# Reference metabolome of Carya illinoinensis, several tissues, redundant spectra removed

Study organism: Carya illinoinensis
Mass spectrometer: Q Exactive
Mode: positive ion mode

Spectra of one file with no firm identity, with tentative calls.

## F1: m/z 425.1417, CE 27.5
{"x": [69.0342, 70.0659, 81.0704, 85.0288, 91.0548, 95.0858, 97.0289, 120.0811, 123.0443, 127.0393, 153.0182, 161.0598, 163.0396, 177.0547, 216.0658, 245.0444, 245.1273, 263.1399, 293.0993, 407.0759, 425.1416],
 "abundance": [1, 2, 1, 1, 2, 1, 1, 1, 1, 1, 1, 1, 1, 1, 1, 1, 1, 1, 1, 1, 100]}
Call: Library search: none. No formula scored well. Neutral losses: C5H8O4 to 293.0993. Small ions: 127.0393 C6H7O3+, 123.0443 C7H7O2+, 120.0811 C8H10N+, 97.0289 C5H5O2+, 95.0858 C7H11+, 85.0288 C4H5O2+, 81.0704 C6H9+. Often a marker: 120.0811 (phenylalanine immonium); isomers are possible.

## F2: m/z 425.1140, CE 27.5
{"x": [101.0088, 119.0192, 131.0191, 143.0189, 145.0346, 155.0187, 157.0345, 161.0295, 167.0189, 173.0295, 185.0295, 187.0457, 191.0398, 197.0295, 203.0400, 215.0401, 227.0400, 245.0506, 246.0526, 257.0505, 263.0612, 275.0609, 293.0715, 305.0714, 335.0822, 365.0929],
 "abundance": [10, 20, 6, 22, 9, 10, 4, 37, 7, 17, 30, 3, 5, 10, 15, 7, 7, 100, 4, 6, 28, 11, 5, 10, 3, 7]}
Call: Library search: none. Candidate ion formulas, none certain: C20H22N2NaO5S+, score 0.11. Neutral losses: C6H10O5 to 263.0612, C6H12O6 to 245.0506, C12H20O10 to 101.0088.

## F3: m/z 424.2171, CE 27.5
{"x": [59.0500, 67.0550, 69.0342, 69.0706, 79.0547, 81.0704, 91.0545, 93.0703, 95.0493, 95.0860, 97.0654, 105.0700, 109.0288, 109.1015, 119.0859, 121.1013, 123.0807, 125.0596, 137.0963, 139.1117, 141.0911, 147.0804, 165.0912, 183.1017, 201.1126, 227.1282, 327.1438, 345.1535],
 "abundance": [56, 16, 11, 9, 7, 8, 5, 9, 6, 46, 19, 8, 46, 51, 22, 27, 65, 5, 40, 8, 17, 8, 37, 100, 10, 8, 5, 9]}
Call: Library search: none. No formula scored well. Small ions: 165.0912 C10H13O2+, 141.0911 C8H13O2+, 139.1117 C9H15O+, 137.0963 C9H13O+, 123.0807 C8H11O+, 121.1013 C9H13+, 119.0859 C9H11+, 109.1015 C8H13+, 109.0288 C6H5O2+, 105.0700 C8H9+, 95.0860 C7H11+, 95.0493 C6H7O+, 93.0703 C7H9+, 91.0545 C7H7+, 81.0704 C6H9+, 79.0547 C6H7+.

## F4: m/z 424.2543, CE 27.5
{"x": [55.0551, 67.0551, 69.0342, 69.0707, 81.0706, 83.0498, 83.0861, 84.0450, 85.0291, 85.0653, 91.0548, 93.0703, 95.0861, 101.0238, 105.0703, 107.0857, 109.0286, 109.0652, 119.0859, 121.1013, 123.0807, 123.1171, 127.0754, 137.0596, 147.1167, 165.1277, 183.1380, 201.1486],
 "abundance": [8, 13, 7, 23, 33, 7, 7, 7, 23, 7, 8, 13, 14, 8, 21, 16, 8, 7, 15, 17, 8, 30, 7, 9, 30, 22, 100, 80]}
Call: Ion C19H38NO9+, likely [M+NH4]+ of C19H34O9; structure open. Estimated probability 0.79.
Annotated peaks: m/z 55.0551 C4H7+ | m/z 67.0551 C5H7+ | m/z 69.0342 C4H5O+ | m/z 69.0707 C5H9+ | m/z 81.0706 C6H9+ | m/z 83.0498 C5H7O+ | m/z 83.0861 C6H11+ | m/z 85.0291 C4H5O2+ | m/z 85.0653 C5H9O+ | m/z 91.0548 C7H7+ | m/z 93.0703 C7H9+ | m/z 95.0861 C7H11+ | m/z 101.0238 C4H5O3+ | m/z 105.0703 C8H9+ | m/z 107.0857 C8H11+ | m/z 109.0286 C6H5O2+ | m/z 109.0652 C7H9O+ | m/z 119.0859 C9H11+ | m/z 121.1013 C9H13+ | m/z 123.0807 C8H11O+ | m/z 123.1171 C9H15+ | m/z 127.0754 C7H11O2+ | m/z 137.0596 C8H9O2+ | m/z 147.1167 C11H15+ | m/z 165.1277 C11H17O+ | m/z 183.1380 C11H19O2+ | m/z 201.1486 C11H21O3+

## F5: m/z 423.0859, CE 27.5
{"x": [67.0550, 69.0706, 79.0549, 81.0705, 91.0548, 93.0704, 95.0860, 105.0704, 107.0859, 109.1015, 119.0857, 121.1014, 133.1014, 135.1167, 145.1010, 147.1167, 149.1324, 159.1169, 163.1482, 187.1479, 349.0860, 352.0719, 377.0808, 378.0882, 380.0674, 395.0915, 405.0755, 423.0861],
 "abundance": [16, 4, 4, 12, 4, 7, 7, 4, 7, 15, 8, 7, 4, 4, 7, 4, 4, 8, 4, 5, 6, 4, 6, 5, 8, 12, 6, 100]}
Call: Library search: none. No formula scored well. Neutral losses: H2O to 405.0755, CO to 395.0915, CH2O2 to 377.0808, C2H2O3 to 349.0860. Small ions: 163.1482 C12H19+, 159.1169 C12H15+, 149.1324 C11H17+, 147.1167 C11H15+, 145.1010 C11H13+, 135.1167 C10H15+, 133.1014 C10H13+, 121.1014 C9H13+, 119.0857 C9H11+, 109.1015 C8H13+, 107.0859 C8H11+, 105.0704 C8H9+, 95.0860 C7H11+, 93.0704 C7H9+, 91.0548 C7H7+. Often a marker: 91.0548 (benzyl or tropylium); isomers are possible.

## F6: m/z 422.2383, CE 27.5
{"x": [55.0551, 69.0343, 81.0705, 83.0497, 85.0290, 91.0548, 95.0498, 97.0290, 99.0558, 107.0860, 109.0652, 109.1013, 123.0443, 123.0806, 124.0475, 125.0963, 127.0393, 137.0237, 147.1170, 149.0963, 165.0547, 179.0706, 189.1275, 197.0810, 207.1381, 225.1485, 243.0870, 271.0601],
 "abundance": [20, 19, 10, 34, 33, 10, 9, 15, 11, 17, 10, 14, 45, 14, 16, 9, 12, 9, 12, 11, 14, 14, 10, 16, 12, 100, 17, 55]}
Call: Ion formula probably C19H36NO9+. This spectrum alone may not be enough to confirm it. Estimated probability 0.62.
Annotated peaks: m/z 55.0551 C4H7+ | m/z 69.0343 C4H5O+ | m/z 81.0705 C6H9+ | m/z 83.0497 C5H7O+ | m/z 85.0290 C4H5O2+ | m/z 91.0548 C7H7+ | m/z 95.0498 C6H7O+ | m/z 97.0290 C5H5O2+ | m/z 107.0860 C8H11+ | m/z 109.0652 C7H9O+ | m/z 109.1013 C8H13+ | m/z 123.0443 C7H7O2+ | m/z 123.0806 C8H11O+ | m/z 125.0963 C8H13O+ | m/z 127.0393 C6H7O3+ | m/z 137.0237 C7H5O3+ | m/z 147.1170 C11H15+ | m/z 149.0963 C10H13O+ | m/z 165.0547 C9H9O3+ | m/z 179.0706 C10H11O3+ | m/z 189.1275 C13H17O+ | m/z 197.0810 C10H13O4+ | m/z 207.1381 C13H19O2+ | m/z 225.1485 C13H21O3+ (loss of C6H15NO6)

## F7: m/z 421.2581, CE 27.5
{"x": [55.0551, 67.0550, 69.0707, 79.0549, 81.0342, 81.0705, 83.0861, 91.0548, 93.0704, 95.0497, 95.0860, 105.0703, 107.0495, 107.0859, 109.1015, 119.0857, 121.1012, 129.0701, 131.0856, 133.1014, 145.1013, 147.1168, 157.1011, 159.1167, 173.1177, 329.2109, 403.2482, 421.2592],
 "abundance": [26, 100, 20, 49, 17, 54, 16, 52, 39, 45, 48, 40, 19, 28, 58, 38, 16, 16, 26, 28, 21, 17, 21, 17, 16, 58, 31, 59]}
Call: Ion formula probably C24H37O6+. This spectrum alone may not be enough to confirm it. Estimated probability 0.63.
Annotated peaks: m/z 55.0551 C4H7+ | m/z 67.0550 C5H7+ | m/z 69.0707 C5H9+ | m/z 79.0549 C6H7+ | m/z 81.0342 C5H5O+ | m/z 81.0705 C6H9+ | m/z 83.0861 C6H11+ | m/z 91.0548 C7H7+ | m/z 93.0704 C7H9+ | m/z 95.0497 C6H7O+ | m/z 95.0860 C7H11+ | m/z 105.0703 C8H9+ | m/z 107.0495 C7H7O+ | m/z 107.0859 C8H11+ | m/z 109.1015 C8H13+ | m/z 119.0857 C9H11+ | m/z 121.1012 C9H13+ | m/z 129.0701 C10H9+ | m/z 131.0856 C10H11+ | m/z 133.1014 C10H13+ | m/z 145.1013 C11H13+ | m/z 147.1168 C11H15+ | m/z 157.1011 C12H13+ | m/z 159.1167 C12H15+ | m/z 173.1177 C9H17O3+ | m/z 329.2109 C21H29O3+ (loss of C3H8O3) | m/z 403.2482 C24H35O5+ (loss of H2O) | m/z 421.2592 precursor

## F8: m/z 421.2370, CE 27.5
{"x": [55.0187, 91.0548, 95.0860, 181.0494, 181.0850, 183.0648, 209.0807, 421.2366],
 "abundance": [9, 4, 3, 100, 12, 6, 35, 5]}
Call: Ion C27H33O4+, likely [M+H]+ of C27H32O4; structure open. Estimated probability 0.80.
Chance of each structure for C27H32O4 [M+H]+: COc1cc(O)c(C)c(O)c1C(=O)C1CC=C(CCC=C(C)C)CC1c1ccccc1: 12% | COc1cc(O)c(C)c(O)c1C(=O)C1CC(CCC=C(C)C)=CCC1c1ccccc1: 7% | COc1cc(O)c(C(=O)C2CC=C(CCC=C(C)C)CC2c2ccccc2)c(OC)c1 (in silico): 3% | something else: 78%
Annotated peaks: m/z 55.0187 C3H3O+ | m/z 91.0548 C7H7+ | m/z 181.0494 C9H9O4+ | m/z 183.0648 C9H11O4+ | m/z 209.0807 C11H13O4+ | m/z 421.2366 precursor
